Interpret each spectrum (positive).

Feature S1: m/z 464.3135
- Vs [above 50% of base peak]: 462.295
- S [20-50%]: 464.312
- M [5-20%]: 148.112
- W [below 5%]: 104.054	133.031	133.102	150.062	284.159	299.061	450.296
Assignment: Tentative composition C28H43NNaO3+. This ion alone may not settle the call. Eluted at 497 s.

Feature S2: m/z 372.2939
- Vs [above 50% of base peak]: 268.301 [C18H38N+]	372.293 [precursor]
- S [20-50%]: 269.304	326.288 [C20H40NS+ (loss of CH2O2)]
- M [5-20%]: 83.087	87.027 [C4H7S+]	95.087 [C7H11+]	97.101 [C7H13+]	327.292	355.265
- W [below 5%]: 76.022 [C2H6NS+]	99.028	104.998	109.102	133.103	283.248
Assignment: Tentative composition C21H42NO2S+. This spectrum alone may not be enough to confirm it. Confidence 0.65. Eluted at 503 s.
Structure candidates for C21H41NO2S [M+H]+, most likely first: CCCCCCCCCCCCCCCCCC1NC(C(=O)O)CS1 (in silico): 0.11 | something else: 0.89

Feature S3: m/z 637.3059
- Vs [above 50% of base peak]: 581.243 [C29H43O8P2+ (loss of C4H8)]
- S [20-50%]: 337.024 [C11H15O8P2+]	393.087 [C15H23O8P2+]	525.180 [C25H35O8P2+]	582.247	637.306 [precursor]
- M [5-20%]: 147.117 [C11H15+]	394.091	469.117 [C21H27O8P2+]	526.183	583.247
- W [below 5%]: 239.048	295.110	338.029	527.187
Assignment: Tentative composition C33H51O8P2+. Confidence 0.58. Eluted at 516 s.
Structure candidates for C33H50O8P2 [M+H]+, most likely first: CC(C)(C)c1ccc(OP2(=O)OCC3(CO2)COP(=O)(Oc2ccc(C(C)(C)C)cc2C(C)(C)C)OC3)c(C(C)(C)C)c1: 0.47 | something else: 0.53

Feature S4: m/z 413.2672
- Vs [above 50% of base peak]: 119.086 [C9H11+]	159.117 [C12H15+]	353.246 [C22H34NaO2+ (loss of C2H4O2)]
- S [20-50%]: 95.086 [C7H11+]	105.070 [C8H9+]	107.086 [C8H11+]	109.101 [C8H13+]	121.102	133.101 [C10H13+]	135.116 [C10H15+]	145.101 [C11H13+]	147.117 [C11H15+]	149.133 [C11H17+]	161.133 [C12H17+]	173.133 [C13H17+]	189.165 [C14H21+]	201.163	271.242 [C20H31+]	413.268 [precursor]
- M [5-20%]: 81.070 [C6H9+]	91.054 [C7H7+]	93.072	120.087	123.117 [C9H15+]	131.085 [C10H11+]	137.133 [C10H17+]	149.097	160.121	163.148 [C12H19+]	175.147	177.163 [C13H21+]	187.149 [C14H19+]	203.179 [C15H23+]	215.182	289.254 [C20H33O+]	354.252 [C22H35NaO2+•]
Assignment: Ion C24H38NaO4+, likely [M+Na]+ of C24H38O4; structure open. Confidence 0.89. Eluted at 518 s.

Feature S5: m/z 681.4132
- Vs [above 50% of base peak]: 681.413 [precursor]
- M [5-20%]: 527.314	603.382	621.391 [C40H54NaO4+ (loss of C2H4O2)]
- W [below 5%]: 109.102 [C8H13+]	375.232 [C26H31O2+]	433.251 [C30H34NaO+]	435.254 [C28H35O4+]	449.283 [C31H38NaO+]	450.284	467.292 [C31H40NaO2+]	468.294	509.302 [C33H42NaO3+]	510.305	511.284	528.318	529.324	581.242	582.247	589.349 [C35H50NaO6+ (loss of C7H8)]	590.358	604.388	605.391	622.395	623.399	637.300	663.402 [C42H56NaO5+ (loss of H2O)]	664.409 [C42H57NaO5+•]	665.410
Assignment: [M+Na]+ of C42H58O6, probably Fucoxanthin, CC(=O)OC1CC(C)(C)C(=C=CC(C)=CC=CC(C)=CC=CC=C(C)C=CC=C(C)C(=O)CC23OC2(C)CC(O)CC3(C)C)C(C)(O)C1. Likely class: Prenol lipids. Confidence 0.80. Eluted at 518 s.
Structure candidates for C42H58O6 [M+Na]+, most likely first: Fucoxanthin, CC(=O)OC1CC(C)(C)C(=C=CC(C)=CC=CC(C)=CC=CC=C(C)C=CC=C(C)C(=O)CC23OC2(C)CC(O)CC3(C)C)C(C)(O)C1: 0.80 | CC(=O)OC1CC(C)(C)C2(C=CC(C)=CC=CC(C)=CC=CC=C(C)C=CC=C(C)C(=O)CC34OC3(C)CC(O)CC4(C)C)OC2(C)C1: 0.03 | something else: 0.17

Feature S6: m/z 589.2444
- Vs [above 50% of base peak]: 587.229	589.244 [precursor]
- M [5-20%]: 483.218	484.224 [C29H30N3O4+]	485.233	486.238	511.214 [C33H27N4O2+ (loss of C2H6O3)]	512.216	513.228 [C33H29N4O2+ (loss of C2H4O3)]	514.231	527.209 [C33H27N4O3+ (loss of C2H6O2)]	529.223 [C33H29N4O3+ (loss of C2H4O2)]	533.255 [C33H33N4O3+ (loss of C2O2)]	543.239 [C34H31N4O3+ (loss of CH2O2)]	545.255 [C34H33N4O3+ (loss of CO2)]	546.258
- W [below 5%]: 455.224	456.228	457.239	458.246	481.201	482.210	487.215	487.238	499.213	500.220	501.228	502.234	528.212	530.229	544.241
Assignment: Tentative composition C35H33N4O5+. Confidence 0.58. Eluted at 535 s.
Structure candidates for C35H32N4O5 [M+H]+, most likely first: C=Cc1c(C)c2cc3nc(c4c5[nH]c(cc6nc(cc1[nH]2)C(C)=C6CC)c(C)c5C(=O)C4C(=O)OC)C(C=CC(=O)O)=C3C: 0.47 | something else: 0.53

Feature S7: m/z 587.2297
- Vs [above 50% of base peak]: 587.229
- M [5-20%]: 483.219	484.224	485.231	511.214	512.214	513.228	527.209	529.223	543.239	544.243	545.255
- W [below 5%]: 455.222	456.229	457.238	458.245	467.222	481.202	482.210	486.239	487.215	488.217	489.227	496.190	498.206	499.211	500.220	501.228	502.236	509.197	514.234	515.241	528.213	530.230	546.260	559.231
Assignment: Neutral losses: CO2 to 543.239, C2H4O2 to 527.209, C2H2O3 to 513.228, C3H2O3 to 501.228. Candidate ion formulas, none certain: C34H35O9+, score 0.19. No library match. Eluted at 537 s.

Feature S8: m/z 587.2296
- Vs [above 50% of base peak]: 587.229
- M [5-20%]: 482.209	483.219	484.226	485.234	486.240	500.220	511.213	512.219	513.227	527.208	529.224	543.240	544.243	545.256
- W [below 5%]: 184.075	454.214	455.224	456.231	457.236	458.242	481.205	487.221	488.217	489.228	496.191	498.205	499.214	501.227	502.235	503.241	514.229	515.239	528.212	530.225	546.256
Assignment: Neutral losses: CO2 to 543.240, C2H4O2 to 527.208. Candidate ion formulas, none certain: C34H35O9+, score 0.18. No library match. Eluted at 539 s.

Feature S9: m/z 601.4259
- Vs [above 50% of base peak]: 165.091 [C10H13O2+]	221.154 [C14H21O2+]
- S [20-50%]: 203.144 [C14H19O+]	222.158
- M [5-20%]: 93.069 [C7H9+]	105.070 [C8H9+]	107.086 [C8H11+]	119.085	121.101 [C9H13+]	133.100	145.101 [C11H13+]	147.081 [C10H11O+]	147.117 [C11H15+]	151.076 [C9H11O2+]	157.101 [C12H13+]	159.118	161.133 [C12H17+]	166.096	171.117 [C13H15+]	175.148 [C13H19+]	183.117 [C14H15+]	185.134	187.149 [C14H19+]	189.129	197.132 [C15H17+]	209.133 [C16H17+]	211.146	239.202	287.200 [C19H27O2+]	348.260	349.257	352.245	366.268	586.457	599.452	601.426 [precursor]
Assignment: Tentative composition C40H57O4+. Confidence 0.79. Eluted at 550 s.

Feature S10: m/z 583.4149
- Vs [above 50% of base peak]: 119.085 [C9H11+]	133.101 [C10H13+]	157.102 [C12H13+]	173.132 [C13H17+]	197.133 [C15H17+]	483.219	511.214	543.236
- S [20-50%]: 93.069	105.071 [C8H9+]	107.085 [C8H11+]	121.101 [C9H13+]	123.118 [C9H15+]	143.086 [C11H11+]	145.102 [C11H13+]	159.114	169.100	170.103	171.116 [C13H15+]	175.150	181.101 [C14H13+]	183.119	191.144 [C13H19O+]	195.116	199.149 [C15H19+]	209.133 [C16H17+]	211.151	221.154 [C14H21O2+]	223.148 [C17H19+]	235.149 [C18H19+]	236.153	237.164 [C18H21+]	275.176	455.221	484.224	527.212
Assignment: Ion C40H55O3+, likely [M+H]+ of C40H54O3; structure open. Confidence 0.92. Eluted at 565 s.
Structure candidates, most likely first: violaxanthin, CC(C=CC=C(C)C=CC12OC1(C)CC(O)CC2(C)C)=CC=CC=C(C)C=CC=C(C)C=CC12OC1(C)CC(O)CC2(C)C as [M+H-H2O]+: 0.16 | Adonixanthin, CC(C=CC=C(C)C=CC1=C(C)CC(O)CC1(C)C)=CC=CC=C(C)C=CC=C(C)C=CC1=C(C)C(=O)C(O)CC1(C)C as [M+H]+: 0.16 | 7,8-Didehydrodeepoxysalmoxanthin/ Gobiusxanthin, CC(C#CC1=C(C)CC(O)CC1(C)C)=CC=CC(C)=CC=CC=C(C)C=CC=C(C)C=CC1(O)C(C)=CC(O)CC1(C)C as [M+H]+: 0.12 | Diadinochrome, CC(C#CC1=C(C)CC(O)CC1(C)C)=CC=CC(C)=CC=CC=C(C)C=CC=C(C)C1C=C2C(C)(C)CC(O)CC2(C)O1 as [M+H]+: 0.10 | something else: 0.46

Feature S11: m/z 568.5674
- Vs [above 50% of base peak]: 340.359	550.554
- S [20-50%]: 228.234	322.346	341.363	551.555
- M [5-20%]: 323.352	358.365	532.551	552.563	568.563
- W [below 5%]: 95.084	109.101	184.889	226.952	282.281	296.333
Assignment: Ion formula C36H74NO3+; adduct and structure open. A better scan would help confirm this. Eluted at 569 s.

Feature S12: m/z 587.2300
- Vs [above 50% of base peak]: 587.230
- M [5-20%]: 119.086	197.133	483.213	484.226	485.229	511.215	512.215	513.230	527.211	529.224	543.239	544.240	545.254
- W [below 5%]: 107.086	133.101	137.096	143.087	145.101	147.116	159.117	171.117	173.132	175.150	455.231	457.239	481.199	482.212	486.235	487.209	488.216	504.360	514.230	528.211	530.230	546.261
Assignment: Neutral losses: C2H4O2 to 527.211, C2H2O3 to 513.230. Low-mass fragments fit 171.117 C13H15+, 159.117 C12H15+, 145.101 C11H13+, 133.101 C10H13+, 119.086 C9H11+, 107.086 C8H11+. No formula scored well. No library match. Eluted at 570 s.

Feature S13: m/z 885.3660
- Vs [above 50% of base peak]: 119.086 [C9H11+]	885.366 [precursor]
- S [20-50%]: 627.534	649.212 [C35H39O8P2+]	689.244	767.291	768.291 [C51H46O3P2+•]	807.322 [C47H53O8P2+ (loss of C6H6)]
- M [5-20%]: 91.054 [C7H7+]	120.089	283.020	305.981	341.306 [C21H41O3+]	377.056 [C14H19O8P2+]	455.103 [C20H25O8P2+]	495.133 [C23H29O8P2+]	571.169 [C36H28O5P+]	628.536	650.214	690.244 [C45H40O3P2+•]	729.271	769.297	808.328 [C47H54O8P2+•]
- W [below 5%]: 184.074	203.181	337.022	572.177	573.180	603.547	611.203	651.218	730.282	770.292	809.326	882.497	883.493
Assignment: Tentatively CC(C)(c1ccccc1)c1ccc(OP2(=O)OCC3(CO2)COP(=O)(Oc2ccc(C(C)(C)c4ccccc4)cc2C(C)(C)c2ccccc2)OC3)c(C(C)(C)c2ccccc2)c1 (C53H58O8P2, [M+H]+). Confidence 0.54. Eluted at 574 s.
Structure candidates for C53H58O8P2 [M+H]+, most likely first: CC(C)(c1ccccc1)c1ccc(OP2(=O)OCC3(CO2)COP(=O)(Oc2ccc(C(C)(C)c4ccccc4)cc2C(C)(C)c2ccccc2)OC3)c(C(C)(C)c2ccccc2)c1: 0.54 | something else: 0.46

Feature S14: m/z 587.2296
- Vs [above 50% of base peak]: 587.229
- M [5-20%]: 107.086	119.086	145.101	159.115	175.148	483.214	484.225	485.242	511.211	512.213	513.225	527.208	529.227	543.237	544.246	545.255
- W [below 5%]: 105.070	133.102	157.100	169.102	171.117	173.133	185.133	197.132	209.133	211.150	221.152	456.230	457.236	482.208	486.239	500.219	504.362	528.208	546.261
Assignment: Neutral losses: C2H4O2 to 527.208. Low-mass fragments fit 173.133 C13H17+, 171.117 C13H15+, 169.102 C13H13+, 145.101 C11H13+, 133.102 C10H13+, 119.086 C9H11+, 107.086 C8H11+, 105.070 C8H9+. No formula scored well. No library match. Eluted at 575 s.

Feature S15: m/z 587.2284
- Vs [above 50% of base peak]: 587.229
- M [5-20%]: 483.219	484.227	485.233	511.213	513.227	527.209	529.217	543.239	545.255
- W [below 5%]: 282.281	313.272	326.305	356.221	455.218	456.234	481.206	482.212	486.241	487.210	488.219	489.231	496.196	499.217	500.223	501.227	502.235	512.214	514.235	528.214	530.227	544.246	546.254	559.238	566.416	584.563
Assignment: Neutral losses: CO2 to 543.239, C2H4O2 to 527.209, C2H2O3 to 513.227, C3H2O3 to 501.227. No formula scored well. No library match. Eluted at 583 s.

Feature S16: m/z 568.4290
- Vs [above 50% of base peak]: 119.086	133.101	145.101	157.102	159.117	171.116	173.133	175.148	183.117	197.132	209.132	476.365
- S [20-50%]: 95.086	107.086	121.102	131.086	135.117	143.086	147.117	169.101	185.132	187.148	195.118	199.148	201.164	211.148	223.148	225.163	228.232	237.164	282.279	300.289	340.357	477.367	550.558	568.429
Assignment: Low-mass fragments fit 173.133 C13H17+, 169.101 C13H13+, 159.117 C12H15+, 157.102 C12H13+, 147.117 C11H15+, 145.101 C11H13+, 143.086 C11H11+, 135.117 C10H15+, 133.101 C10H13+, 131.086 C10H11+, 121.102 C9H13+, 119.086 C9H11+, 107.086 C8H11+, 95.086 C7H11+. No formula scored well. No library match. Eluted at 591 s.

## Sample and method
Sample origin: Kyphosus
Acquired on: maXis
Extract: 50% MeOH/H2O
Material: gut digesta
Gut section: midgut 1
Method: polar C18, ESI positive, DDA, maXis HD
Dataset: Fishgut Samples from Kona June 2019
